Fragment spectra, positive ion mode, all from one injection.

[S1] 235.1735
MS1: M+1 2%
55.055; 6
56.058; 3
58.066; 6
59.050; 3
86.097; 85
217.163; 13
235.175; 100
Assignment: Precursor loses H2O to 217.163. Formula: undetermined. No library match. Observed at 6.7 min.

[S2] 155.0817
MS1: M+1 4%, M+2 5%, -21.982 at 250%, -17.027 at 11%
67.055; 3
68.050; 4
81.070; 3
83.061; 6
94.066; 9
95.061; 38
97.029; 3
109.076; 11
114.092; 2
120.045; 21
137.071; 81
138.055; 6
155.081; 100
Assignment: Likely formula C7H10N2O2 ([M+H]+, ion C7H11N2O2+). Estimated probability 0.84. Observed at 5.5 min.
Annotated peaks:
  68.050 = C4H6N+ (loss of C3H5NO2)
  83.061 = C4H7N2+ (loss of C3H4O2)
  94.066 = C6H8N+ (loss of CH3NO2)
  95.061 = C5H7N2+ (loss of C2H4O2)
  109.076 = C6H9N2+ (loss of CH2O2)
  120.045 = C7H6NO+ (loss of H2O + NH3)
  137.071 = C7H9N2O+ (loss of H2O)
  138.055 = C7H8NO2+ (loss of NH3)
  155.081 = precursor

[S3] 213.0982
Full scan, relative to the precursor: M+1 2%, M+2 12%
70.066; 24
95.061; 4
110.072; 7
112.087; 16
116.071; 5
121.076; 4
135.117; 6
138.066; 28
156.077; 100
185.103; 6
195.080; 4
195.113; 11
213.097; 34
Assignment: Likely formula C8H12N4O3 ([M+H]+, ion C8H13N4O3+). Estimated probability 0.78. Observed at 5.4 min.
Annotated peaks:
  70.066 = C4H8N+
  110.072 = C5H8N3+
  112.087 = C5H10N3+
  116.071 = C5H10NO2+ (loss of C3H3N3O)
  121.076 = C7H9N2+ (loss of CH4N2O3)
  138.066 = C6H8N3O+ (loss of C2H5NO2)
  156.077 = C6H10N3O2+ (loss of C2H3NO)
  185.103 = C7H13N4O2+ (loss of CO)
  213.097 = precursor

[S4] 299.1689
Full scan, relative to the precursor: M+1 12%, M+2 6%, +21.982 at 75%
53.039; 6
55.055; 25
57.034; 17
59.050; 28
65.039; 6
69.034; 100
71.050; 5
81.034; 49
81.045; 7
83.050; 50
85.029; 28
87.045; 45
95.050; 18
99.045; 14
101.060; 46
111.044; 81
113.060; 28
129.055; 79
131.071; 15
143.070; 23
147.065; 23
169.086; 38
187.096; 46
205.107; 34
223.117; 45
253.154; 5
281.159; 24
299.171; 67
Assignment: Ion formula probably C12H27O8+. Estimated probability 0.78. Observed at 5.9 min.
Annotated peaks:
  53.039 = C4H5+
  55.055 = C4H7+
  57.034 = C3H5O+
  59.050 = C3H7O+
  65.039 = C5H5+
  69.034 = C4H5O+
  71.050 = C4H7O+
  81.034 = C5H5O+
  83.050 = C5H7O+
  85.029 = C4H5O2+
  87.045 = C4H7O2+
  95.050 = C6H7O+
  99.045 = C5H7O2+
  101.060 = C5H9O2+
  111.044 = C6H7O2+
  113.060 = C6H9O2+
  129.055 = C6H9O3+
  131.071 = C6H11O3+
  143.070 = C7H11O3+
  147.065 = C6H11O4+
  169.086 = C9H13O3+
  187.096 = C9H15O4+
  205.107 = C9H17O5+ (loss of C3H10O3)
  223.117 = C9H19O6+ (loss of C3H8O2)
  281.159 = C12H25O7+ (loss of H2O)
  299.171 = precursor

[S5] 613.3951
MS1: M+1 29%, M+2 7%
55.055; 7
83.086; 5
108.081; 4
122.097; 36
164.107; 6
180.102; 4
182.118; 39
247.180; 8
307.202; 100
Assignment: The ion at 307.202 would be the monomer if this is a proton-bound dimer. Fragments with one fitting formula: 122.097 C8H12N+, 83.086 C6H11+, 55.055 C4H7+. Formula: undetermined. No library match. Observed at 3.4 min.

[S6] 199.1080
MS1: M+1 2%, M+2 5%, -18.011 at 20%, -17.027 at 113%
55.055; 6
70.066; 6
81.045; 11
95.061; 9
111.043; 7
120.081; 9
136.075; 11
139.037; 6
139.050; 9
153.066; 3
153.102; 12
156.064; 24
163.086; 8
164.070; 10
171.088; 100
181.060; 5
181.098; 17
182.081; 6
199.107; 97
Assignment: Ion formula probably C9H15N2O3+. Observed at 6.3 min.

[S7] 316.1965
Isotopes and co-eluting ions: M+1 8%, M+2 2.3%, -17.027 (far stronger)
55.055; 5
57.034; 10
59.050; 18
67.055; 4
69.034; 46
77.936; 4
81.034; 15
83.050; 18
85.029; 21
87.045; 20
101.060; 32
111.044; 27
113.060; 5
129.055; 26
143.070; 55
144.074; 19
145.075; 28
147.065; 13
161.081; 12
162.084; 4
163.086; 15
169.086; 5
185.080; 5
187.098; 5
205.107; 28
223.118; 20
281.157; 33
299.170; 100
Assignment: Precursor loses NH3 to 299.170. Fragments with one fitting formula: 87.045 C4H7O2+, 85.029 C4H5O2+, 83.050 C5H7O+, 81.034 C5H5O+, 69.034 C4H5O+, 59.050 C3H7O+, 57.034 C3H5O+. Formula: undetermined. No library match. Observed at 5.2 min.

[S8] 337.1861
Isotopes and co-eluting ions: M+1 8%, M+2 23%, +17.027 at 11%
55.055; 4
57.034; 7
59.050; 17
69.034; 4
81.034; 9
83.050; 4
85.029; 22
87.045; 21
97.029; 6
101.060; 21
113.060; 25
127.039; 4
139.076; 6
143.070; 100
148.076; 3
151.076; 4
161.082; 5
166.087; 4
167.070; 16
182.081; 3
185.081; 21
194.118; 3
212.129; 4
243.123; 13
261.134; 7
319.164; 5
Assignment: Formula candidates: C15H29O8+, score 0.83. If right, neutral C15H28O8, [M+H]+. Assuming C15H29O8+: assigned ions: 261.134 C12H21O6+, 243.123 C12H19O5+, 185.081 C9H13O4+, 167.070 C9H11O3+, 161.082 C7H13O4+, 143.070 C7H11O3+, 139.076 C8H11O2+, 113.060 C6H9O2+, 101.060 C5H9O2+, 97.029 C5H5O2+, 87.045 C4H7O2+, 85.029 C4H5O2+, 81.034 C5H5O+, 59.050 C3H7O+, 57.034 C3H5O+, 55.055 C4H7+. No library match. Observed at 3.7 min.

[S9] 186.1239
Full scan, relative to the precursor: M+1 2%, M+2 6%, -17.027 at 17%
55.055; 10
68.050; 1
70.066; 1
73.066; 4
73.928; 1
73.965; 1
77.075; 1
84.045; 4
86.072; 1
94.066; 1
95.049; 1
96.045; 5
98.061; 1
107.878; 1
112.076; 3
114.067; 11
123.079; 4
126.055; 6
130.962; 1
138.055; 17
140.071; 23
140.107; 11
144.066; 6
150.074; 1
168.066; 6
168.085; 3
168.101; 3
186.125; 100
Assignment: Ion formula probably C8H16N3O2+. This spectrum alone may not be enough to confirm it. Estimated probability 0.82. Observed at 5.5 min.
Annotated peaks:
  55.055 = C4H7+
  68.050 = C4H6N+
  70.066 = C4H8N+
  73.066 = C4H9O+
  84.045 = C4H6NO+
  86.072 = C3H8N3+
  95.049 = C6H7O+ (loss of C2H9N3O)
  96.045 = C5H6NO+ (loss of C3H10N2O)
  98.061 = C5H8NO+ (loss of C3H8N2O)
  112.076 = C6H10NO+ (loss of C2H6N2O)
  114.067 = C4H8N3O+ (loss of C4H8O)
  123.079 = C6H9N3+•
  126.055 = C6H8NO2+ (loss of C2H8N2)
  140.071 = C7H10NO2+ (loss of CH6N2)
  186.125 = precursor

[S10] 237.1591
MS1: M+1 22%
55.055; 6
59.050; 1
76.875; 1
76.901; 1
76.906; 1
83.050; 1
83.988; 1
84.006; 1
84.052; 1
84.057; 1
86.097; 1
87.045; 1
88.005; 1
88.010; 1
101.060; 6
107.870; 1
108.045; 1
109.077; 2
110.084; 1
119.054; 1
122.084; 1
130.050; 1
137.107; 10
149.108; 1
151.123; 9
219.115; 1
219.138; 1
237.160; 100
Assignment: Ion formula probably C13H21N2O2+. Estimated probability 0.55. Observed at 6.8 min.
Annotated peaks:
  55.055 = C4H7+
  59.050 = C3H7O+
  83.050 = C5H7O+
  86.097 = C5H12N+
  87.045 = C4H7O2+
  101.060 = C5H9O2+
  108.045 = C6H6NO+
  109.077 = C6H9N2+
  137.107 = C8H13N2+
  149.108 = C9H13N2+ (loss of C4H8O2)
  151.123 = C9H15N2+ (loss of C4H6O2)
  237.160 = precursor

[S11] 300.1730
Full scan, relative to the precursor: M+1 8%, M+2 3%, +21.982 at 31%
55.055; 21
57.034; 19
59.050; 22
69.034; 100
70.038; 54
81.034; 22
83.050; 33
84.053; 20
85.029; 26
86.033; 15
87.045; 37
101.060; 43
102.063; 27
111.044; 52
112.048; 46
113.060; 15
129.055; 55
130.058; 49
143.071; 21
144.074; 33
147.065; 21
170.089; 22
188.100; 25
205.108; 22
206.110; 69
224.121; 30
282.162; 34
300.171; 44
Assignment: Precursor loses H2O to 282.162. Fragments with one fitting formula: 113.060 C6H9O2+, 87.045 C4H7O2+, 85.029 C4H5O2+, 83.050 C5H7O+, 81.034 C5H5O+, 69.034 C4H5O+, 59.050 C3H7O+, 57.034 C3H5O+, 55.055 C4H7+. Formula: undetermined. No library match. Observed at 5.1 min.

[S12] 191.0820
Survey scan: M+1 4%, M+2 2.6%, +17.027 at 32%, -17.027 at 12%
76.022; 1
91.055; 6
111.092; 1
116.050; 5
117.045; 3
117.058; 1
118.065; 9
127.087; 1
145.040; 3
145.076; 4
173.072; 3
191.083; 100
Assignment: Likely formula C10H10N2O2 ([M+H]+, ion C10H11N2O2+). Estimated probability 0.87. Observed at 4.3 min.
Annotated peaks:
  91.055 = C7H7+
  116.050 = C8H6N+ (loss of C2H5NO2)
  117.045 = C7H5N2+ (loss of C3H6O2)
  118.065 = C8H8N+ (loss of C2H3NO2)
  145.040 = C8H5N2O+ (loss of C2H6O)
  145.076 = C9H9N2+ (loss of CH2O2)
  173.072 = C10H9N2O+ (loss of H2O)
  191.083 = precursor
Chance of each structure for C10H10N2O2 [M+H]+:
  6,7-dimethyl-1,4-dihydroquinoxaline-2,3-dione, Cc1cc2[nH]c(=O)c(=O)[nH]c2cc1C: 12%
  something else: 88%

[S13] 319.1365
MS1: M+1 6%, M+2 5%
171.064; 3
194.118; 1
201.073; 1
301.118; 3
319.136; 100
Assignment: Ion formula probably C12H24NaO8+. Another ion of the same compound would help confirm this. Estimated probability 0.80. Observed at 4.5 min.
Annotated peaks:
  171.064 = C6H12NaO4+
  201.073 = C7H14NaO5+
  319.136 = precursor

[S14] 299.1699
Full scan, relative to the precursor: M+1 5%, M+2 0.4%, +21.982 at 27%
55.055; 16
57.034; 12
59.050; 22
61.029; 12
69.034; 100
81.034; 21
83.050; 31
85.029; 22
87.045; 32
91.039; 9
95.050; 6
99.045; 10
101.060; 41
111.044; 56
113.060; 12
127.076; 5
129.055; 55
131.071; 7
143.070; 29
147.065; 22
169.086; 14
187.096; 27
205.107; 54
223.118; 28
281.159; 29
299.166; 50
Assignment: Precursor loses H2O to 281.159. Formula candidates: C12H27O8+, score 0.86; C13H23N4O4+, score 0.13. If right, neutral C12H26O8, [M+H]+. Assuming C12H27O8+: fragments: 281.159 C12H25O7+, 223.118 C9H19O6+, 205.107 C9H17O5+, 187.096 C9H15O4+, 169.086 C9H13O3+, 147.065 C6H11O4+, 143.070 C7H11O3+, 131.071 C6H11O3+, 129.055 C6H9O3+, 127.076 C7H11O2+, 113.060 C6H9O2+, 111.044 C6H7O2+, 101.060 C5H9O2+, 99.045 C5H7O2+, 95.050 C6H7O+, 91.039 C3H7O3+, 87.045 C4H7O2+, 85.029 C4H5O2+, 83.050 C5H7O+, 81.034 C5H5O+, 69.034 C4H5O+, 61.029 C2H5O2+, 59.050 C3H7O+, 57.034 C3H5O+, 55.055 C4H7+. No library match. Observed at 4.9 min.

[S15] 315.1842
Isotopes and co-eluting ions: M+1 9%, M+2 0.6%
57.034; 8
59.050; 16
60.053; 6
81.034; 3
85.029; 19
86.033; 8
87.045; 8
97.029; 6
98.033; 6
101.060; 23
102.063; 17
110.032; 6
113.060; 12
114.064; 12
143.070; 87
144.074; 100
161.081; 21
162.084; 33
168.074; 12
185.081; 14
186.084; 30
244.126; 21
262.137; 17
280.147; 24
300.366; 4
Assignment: Precursor loses H2O + NH3 to 280.147. Fragments with one fitting formula: 113.060 C6H9O2+, 87.045 C4H7O2+, 85.029 C4H5O2+, 59.050 C3H7O+, 57.034 C3H5O+. Formula: undetermined. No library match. Observed at 4.9 min.

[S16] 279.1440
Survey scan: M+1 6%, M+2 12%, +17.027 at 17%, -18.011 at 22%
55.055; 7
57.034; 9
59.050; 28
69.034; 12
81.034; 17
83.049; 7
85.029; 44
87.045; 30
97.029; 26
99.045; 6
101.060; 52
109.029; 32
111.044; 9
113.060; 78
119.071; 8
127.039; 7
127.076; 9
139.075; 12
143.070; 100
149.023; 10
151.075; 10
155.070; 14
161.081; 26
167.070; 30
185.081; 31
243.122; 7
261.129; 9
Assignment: Formula candidates: C12H23O7+, score 0.89. If right, neutral C12H22O7, [M+H]+. Assuming C12H23O7+: assigned ions: 243.122 C12H19O5+, 185.081 C9H13O4+, 167.070 C9H11O3+, 161.081 C7H13O4+, 151.075 C9H11O2+, 149.023 C8H5O3+, 143.070 C7H11O3+, 139.075 C8H11O2+, 127.076 C7H11O2+, 127.039 C6H7O3+, 119.071 C5H11O3+, 113.060 C6H9O2+, 111.044 C6H7O2+, 109.029 C6H5O2+, 101.060 C5H9O2+, 99.045 C5H7O2+, 97.029 C5H5O2+, 87.045 C4H7O2+, 85.029 C4H5O2+, 83.049 C5H7O+, 81.034 C5H5O+, 69.034 C4H5O+, 59.050 C3H7O+, 57.034 C3H5O+, 55.055 C4H7+. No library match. Observed at 4.7 min.

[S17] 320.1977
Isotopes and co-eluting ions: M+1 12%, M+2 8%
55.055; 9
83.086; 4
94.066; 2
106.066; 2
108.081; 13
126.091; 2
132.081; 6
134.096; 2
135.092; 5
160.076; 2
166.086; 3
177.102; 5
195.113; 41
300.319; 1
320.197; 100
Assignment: Formula candidates: C17H26N3O3+, score 0.90. If right, neutral C17H25N3O3, [M+H]+. Assuming C17H26N3O3+: main product ions: 195.113 C10H15N2O2+, 177.102 C10H13N2O+, 166.086 C9H12NO2+, 160.076 C10H10NO+, 135.092 C8H11N2+, 134.096 C9H12N+, 132.081 C9H10N+, 126.091 C7H12NO+, 108.081 C7H10N+, 106.066 C7H8N+, 83.086 C6H11+, 55.055 C4H7+. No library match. Observed at 6.9 min.

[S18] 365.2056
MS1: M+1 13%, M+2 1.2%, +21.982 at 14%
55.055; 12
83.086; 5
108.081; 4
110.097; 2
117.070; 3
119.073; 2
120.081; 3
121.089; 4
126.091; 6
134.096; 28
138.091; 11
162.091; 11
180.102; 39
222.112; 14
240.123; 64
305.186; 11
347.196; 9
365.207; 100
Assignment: Precursor loses H2O to 347.196, C2H4O2 to 305.186. Fragments with one fitting formula: 134.096 C9H12N+, 108.081 C7H10N+, 83.086 C6H11+, 55.055 C4H7+. Formula candidates: C19H29N2O5+, score 0.41. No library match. Observed at 5.9 min.

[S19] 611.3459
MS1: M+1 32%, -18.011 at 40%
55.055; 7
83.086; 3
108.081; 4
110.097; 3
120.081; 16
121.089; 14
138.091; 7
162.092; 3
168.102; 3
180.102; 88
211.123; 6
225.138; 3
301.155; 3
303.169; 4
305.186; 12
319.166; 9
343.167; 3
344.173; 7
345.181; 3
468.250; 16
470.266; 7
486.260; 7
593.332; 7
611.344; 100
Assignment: Ion formula probably C33H47N4O7+. Another ion of the same compound would help confirm this. Estimated probability 0.65. Observed at 3.6 min.
Annotated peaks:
  55.055 = C4H7+
  108.081 = C7H10N+
  120.081 = C8H10N+
  121.089 = C8H11N+•
  138.091 = C8H12NO+
  180.102 = C10H14NO2+
  211.123 = C14H15N2+
  303.169 = C17H23N2O3+
  305.186 = C17H25N2O3+
  319.166 = C17H23N2O4+
  468.250 = C26H34N3O5+
  470.266 = C26H36N3O5+
  486.260 = C26H36N3O6+
  593.332 = C33H45N4O6+ (loss of H2O)
  611.344 = precursor

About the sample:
Organism: Homo sapiens
Mass spectrometer: Thermo Q Exactive HF hybrid Orbitrap
Study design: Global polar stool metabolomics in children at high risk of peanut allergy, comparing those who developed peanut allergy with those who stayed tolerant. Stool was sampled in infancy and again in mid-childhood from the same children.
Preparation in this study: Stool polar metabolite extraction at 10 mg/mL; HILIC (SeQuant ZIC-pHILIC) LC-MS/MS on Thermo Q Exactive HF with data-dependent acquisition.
Material: feces
Clinical group: peanut allergic
This injection: chromatography: HILIC; SeQuant ZIC-pHILIC (150 x 2.1 mm,5um); allergic infant: Allergic 8 yrs
Title: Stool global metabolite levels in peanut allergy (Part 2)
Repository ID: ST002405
